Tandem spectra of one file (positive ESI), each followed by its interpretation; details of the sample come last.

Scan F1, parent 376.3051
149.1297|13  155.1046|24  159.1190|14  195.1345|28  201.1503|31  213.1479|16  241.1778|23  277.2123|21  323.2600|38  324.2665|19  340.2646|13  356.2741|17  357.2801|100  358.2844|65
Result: Ion formula probably C20H42NO5+. A better scan would help confirm this. Much of the strong signal is not assigned to this ion. Retention 6.4 min.

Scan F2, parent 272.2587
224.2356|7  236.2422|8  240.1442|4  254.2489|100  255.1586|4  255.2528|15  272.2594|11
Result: Composition C16H34NO2+; not identified further. A better scan would help confirm this. Retention 6.1 min.

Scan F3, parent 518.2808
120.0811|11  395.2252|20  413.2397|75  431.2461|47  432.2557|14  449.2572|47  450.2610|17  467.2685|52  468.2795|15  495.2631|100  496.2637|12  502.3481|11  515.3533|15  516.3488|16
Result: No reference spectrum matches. No formula scored well. Small ions: 120.0811 C8H10N+. Retention 6.3 min.

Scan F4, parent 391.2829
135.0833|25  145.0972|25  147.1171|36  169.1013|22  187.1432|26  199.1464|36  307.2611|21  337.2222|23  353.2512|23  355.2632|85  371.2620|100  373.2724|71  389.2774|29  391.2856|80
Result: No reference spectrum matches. No formula scored well. Retention 6.2 min.

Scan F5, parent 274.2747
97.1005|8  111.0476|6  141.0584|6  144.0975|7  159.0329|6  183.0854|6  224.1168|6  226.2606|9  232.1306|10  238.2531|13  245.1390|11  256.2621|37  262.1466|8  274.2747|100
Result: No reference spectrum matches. Formula candidates: C16H36NO2+ (22% of fragment height). If right, neutral C16H35NO2, [M+H]+. Assuming C16H36NO2+: assigned ions: 256.2621 C16H34NO+, 238.2531 C16H32N+, 97.1005 C7H13+. Mass differences fit H2O to 256.2621, 2 H2O to 238.2531. Retention 6.4 min.

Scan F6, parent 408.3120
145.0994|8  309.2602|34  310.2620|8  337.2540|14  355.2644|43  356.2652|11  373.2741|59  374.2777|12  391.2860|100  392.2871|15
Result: Composition C24H42NO4+; not identified further. A better scan would help confirm this. Retention 6.4 min.

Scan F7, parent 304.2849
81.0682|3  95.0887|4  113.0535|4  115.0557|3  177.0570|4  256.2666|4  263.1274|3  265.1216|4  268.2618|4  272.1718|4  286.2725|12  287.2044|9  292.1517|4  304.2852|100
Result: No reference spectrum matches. No formula scored well. Mass differences fit H2O to 286.2725, 2 H2O to 268.2618. Retention 6.3 min.

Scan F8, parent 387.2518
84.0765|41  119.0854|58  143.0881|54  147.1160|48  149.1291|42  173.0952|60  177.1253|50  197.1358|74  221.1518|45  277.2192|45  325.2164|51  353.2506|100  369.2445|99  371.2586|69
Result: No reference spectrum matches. No formula scored well. Small ions: 147.1160 C11H15+, 119.0854 C9H11+. Retention 6.0 min.

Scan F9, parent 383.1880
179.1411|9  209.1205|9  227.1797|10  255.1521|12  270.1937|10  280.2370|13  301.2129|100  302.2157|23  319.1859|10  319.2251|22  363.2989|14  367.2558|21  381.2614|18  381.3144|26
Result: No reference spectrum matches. No formula scored well. Retention 5.8 min.

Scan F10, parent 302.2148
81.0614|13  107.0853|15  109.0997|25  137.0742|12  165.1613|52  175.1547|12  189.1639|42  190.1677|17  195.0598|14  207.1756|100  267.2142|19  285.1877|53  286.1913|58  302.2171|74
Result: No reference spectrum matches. No formula scored well. Mass differences fit NH3 to 285.1877. Retention 6.0 min.

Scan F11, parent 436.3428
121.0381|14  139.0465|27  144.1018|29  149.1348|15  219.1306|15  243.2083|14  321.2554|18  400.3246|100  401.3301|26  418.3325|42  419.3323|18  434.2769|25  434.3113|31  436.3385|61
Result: Composition C26H46NO4+; not identified further. Retention 5.9 min.

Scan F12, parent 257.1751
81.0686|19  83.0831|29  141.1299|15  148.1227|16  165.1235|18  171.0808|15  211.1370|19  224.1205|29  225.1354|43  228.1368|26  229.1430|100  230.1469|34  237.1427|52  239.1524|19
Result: Ion formula probably C14H25O4+. Much of the strong signal is not assigned to this ion. Retention 6.3 min.

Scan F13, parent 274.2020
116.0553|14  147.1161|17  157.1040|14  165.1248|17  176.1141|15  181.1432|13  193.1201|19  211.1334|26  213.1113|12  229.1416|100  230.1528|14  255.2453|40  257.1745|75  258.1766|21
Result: Ion formula probably C14H28NO4+. Retention 6.2 min.

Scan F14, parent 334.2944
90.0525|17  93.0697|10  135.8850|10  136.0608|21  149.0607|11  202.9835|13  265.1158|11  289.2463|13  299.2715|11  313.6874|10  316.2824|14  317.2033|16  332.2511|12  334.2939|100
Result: Ion formula probably C18H40NO4+. A better scan would help confirm this. Retention 6.2 min.

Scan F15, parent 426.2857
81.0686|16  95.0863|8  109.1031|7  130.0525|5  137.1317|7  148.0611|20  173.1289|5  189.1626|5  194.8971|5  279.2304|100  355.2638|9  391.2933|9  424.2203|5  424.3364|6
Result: Ion formula probably C23H40NO6+. Confidence 0.82. Retention 6.3 min.
Peak assignments: m/z 279.2304 C18H31O2+ | m/z 189.1626 C14H21+ | m/z 137.1317 C10H17+ | m/z 81.0686 C6H9+

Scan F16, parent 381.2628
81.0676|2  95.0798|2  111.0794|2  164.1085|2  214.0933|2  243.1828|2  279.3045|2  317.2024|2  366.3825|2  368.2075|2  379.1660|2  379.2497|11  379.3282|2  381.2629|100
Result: Ion formula probably C22H37O5+. A better scan would help confirm this. Retention 6.4 min.

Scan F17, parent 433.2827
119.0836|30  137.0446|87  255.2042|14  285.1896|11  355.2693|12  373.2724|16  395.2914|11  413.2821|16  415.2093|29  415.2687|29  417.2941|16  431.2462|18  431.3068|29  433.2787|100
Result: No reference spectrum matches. No formula scored well. Mass differences fit H2O to 415.2687. Retention 6.2 min.

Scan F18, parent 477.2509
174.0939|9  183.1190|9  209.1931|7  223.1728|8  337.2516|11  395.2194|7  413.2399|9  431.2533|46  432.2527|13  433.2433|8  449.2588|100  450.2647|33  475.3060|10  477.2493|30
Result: Ion formula probably C27H33N4O4+. Retention 6.0 min.

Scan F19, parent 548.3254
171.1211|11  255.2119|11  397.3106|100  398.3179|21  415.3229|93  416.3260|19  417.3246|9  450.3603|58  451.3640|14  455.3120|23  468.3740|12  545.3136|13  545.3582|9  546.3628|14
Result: Ion C27H50NO8S+, likely [M+NH4]+ of C27H46O8S; structure open. Confidence 0.79. Retention 5.9 min.
Peak assignments: m/z 415.3229 C24H47O3S+ | m/z 397.3106 C24H45O2S+ | m/z 255.2119 C16H31S+

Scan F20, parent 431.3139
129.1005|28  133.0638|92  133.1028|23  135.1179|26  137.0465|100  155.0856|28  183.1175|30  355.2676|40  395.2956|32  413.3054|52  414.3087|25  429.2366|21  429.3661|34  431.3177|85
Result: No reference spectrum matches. No formula scored well. Small ions: 155.0856 C12H11+. Retention 6.2 min.

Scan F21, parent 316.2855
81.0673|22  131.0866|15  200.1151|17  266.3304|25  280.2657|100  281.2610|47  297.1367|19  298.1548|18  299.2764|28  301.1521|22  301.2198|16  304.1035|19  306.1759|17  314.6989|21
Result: Ion formula probably C18H38NO3+. Much of the strong signal is not assigned to this ion. Retention 6.1 min.

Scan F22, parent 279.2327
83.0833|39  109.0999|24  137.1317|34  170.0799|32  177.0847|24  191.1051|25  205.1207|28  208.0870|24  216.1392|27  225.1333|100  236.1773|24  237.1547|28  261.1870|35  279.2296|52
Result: Ion formula probably C18H31O2+. Much of the strong signal is not assigned to this ion. Retention 6.0 min.

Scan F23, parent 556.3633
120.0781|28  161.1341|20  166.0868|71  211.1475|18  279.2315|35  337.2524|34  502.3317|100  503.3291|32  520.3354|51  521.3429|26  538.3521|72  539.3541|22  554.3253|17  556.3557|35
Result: Likely Phe-CA, CC(CCC(=O)NC(Cc1ccccc1)C(=O)O)C1CCC2C3C(O)CC4CC(O)CCC4(C)C3CC(O)C12C or a close isomer (C33H49NO6, [M+H]+). Retention 6.3 min.

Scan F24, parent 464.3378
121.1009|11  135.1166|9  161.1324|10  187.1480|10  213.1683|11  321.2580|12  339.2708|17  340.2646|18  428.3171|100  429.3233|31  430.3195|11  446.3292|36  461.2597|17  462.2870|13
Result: Composition C27H46NO5+; not identified further. Retention 6.2 min.

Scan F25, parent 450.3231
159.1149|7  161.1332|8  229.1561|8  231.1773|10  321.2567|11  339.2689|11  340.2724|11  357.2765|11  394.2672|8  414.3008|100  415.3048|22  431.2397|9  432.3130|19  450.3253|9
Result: Composition C26H44NO5+; not identified further. A better scan would help confirm this. Retention 6.0 min.

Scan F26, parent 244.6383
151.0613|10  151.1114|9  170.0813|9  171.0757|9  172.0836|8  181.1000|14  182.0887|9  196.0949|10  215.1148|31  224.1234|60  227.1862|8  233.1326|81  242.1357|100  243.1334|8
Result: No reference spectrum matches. No formula scored well. Retention 5.8 min.

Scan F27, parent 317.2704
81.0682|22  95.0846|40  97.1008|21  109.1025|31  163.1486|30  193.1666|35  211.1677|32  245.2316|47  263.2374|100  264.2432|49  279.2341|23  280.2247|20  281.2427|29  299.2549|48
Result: Composition C18H37O4+; not identified further. A better scan would help confirm this. Much of the strong signal is not assigned to this ion. Retention 6.4 min.

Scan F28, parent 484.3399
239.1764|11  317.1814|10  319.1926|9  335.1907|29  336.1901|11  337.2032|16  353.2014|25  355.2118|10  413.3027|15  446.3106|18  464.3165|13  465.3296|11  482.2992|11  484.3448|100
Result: Ion formula probably C27H48NO4S+. The selected precursor is its M+2 isotope peak. Retention 5.8 min.

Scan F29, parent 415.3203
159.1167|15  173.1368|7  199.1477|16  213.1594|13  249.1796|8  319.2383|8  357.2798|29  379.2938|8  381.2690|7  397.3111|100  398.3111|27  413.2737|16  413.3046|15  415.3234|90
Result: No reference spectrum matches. No formula scored well. Small ions: 159.1167 C12H15+. Retention 5.8 min.

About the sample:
Source: Mus musculus
Mass spectrometer: maXis
Study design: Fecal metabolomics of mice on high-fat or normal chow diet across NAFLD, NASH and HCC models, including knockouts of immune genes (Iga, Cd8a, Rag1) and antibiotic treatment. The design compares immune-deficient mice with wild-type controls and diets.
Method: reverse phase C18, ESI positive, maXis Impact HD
Health: NASH, HCC, no IgA
Genotype: Iga knockout
Material: feces
Time: 11 months
Strain: C57Bl/6
Antibiotics: none
Extract: ethanol-water (9:1)
Treatment: high-fat diet
Dataset: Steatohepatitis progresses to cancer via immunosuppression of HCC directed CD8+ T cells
